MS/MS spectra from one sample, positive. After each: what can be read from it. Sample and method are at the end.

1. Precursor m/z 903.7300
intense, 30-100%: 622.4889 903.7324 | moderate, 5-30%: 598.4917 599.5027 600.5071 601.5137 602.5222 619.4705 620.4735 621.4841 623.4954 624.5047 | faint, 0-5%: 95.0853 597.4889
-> Fragments with one fitting formula: 95.0853 C7H11+. RT = 26.9 min

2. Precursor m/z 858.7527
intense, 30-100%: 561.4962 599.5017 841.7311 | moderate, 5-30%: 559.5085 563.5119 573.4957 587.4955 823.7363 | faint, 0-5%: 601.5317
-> Composition C54H100NO6+; not identified further. Likely class: Glycerolipids. A better scan would help confirm this. Estimated probability 0.97. RT = 27.0 min

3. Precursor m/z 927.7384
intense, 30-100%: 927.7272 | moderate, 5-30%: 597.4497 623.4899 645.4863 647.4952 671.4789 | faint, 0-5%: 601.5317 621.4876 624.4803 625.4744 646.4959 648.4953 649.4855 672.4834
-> Tentative composition C59H100NaO6+. A better scan would help confirm this. RT = 27.1 min

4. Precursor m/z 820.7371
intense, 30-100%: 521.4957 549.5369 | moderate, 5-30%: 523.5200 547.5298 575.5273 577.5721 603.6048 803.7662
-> Tentative composition C51H98NO6+. RT = 27.1 min

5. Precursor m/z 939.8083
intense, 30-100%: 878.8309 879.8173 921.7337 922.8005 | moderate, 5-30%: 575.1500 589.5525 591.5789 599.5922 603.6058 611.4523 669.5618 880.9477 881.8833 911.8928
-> Tentative composition C59H107N2O6+. This ion alone may not settle the call. RT = 27.2 min

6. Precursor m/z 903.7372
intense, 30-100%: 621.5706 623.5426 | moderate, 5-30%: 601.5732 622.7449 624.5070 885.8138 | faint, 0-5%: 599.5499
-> Tentative composition C57H100NaO6+. This ion alone may not settle the call. RT = 27.3 min

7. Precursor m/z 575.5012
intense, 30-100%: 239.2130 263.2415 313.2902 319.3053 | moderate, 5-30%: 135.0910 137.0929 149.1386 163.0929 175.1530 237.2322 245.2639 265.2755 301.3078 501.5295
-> Composition C37H67O4+; not identified further. A better scan would help confirm this. Some main peaks are unassigned, so the spectrum may be mixed. RT = 27.3 min

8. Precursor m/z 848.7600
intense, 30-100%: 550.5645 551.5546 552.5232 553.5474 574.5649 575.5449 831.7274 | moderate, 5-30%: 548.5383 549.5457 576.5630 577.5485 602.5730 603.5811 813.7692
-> Tentative composition C53H100NO6+. The selected precursor is its M+2 isotope peak. RT = 27.3 min

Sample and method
Sample origin: Homo sapiens
Mass spectrometer: LTQ Velos ETD
Study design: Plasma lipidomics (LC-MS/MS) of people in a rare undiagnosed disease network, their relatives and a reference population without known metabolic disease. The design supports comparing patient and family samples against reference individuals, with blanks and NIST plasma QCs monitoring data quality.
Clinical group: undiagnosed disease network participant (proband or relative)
Material: blood plasma
Method: LC-MS/MS lipidomics positive mode
Dataset: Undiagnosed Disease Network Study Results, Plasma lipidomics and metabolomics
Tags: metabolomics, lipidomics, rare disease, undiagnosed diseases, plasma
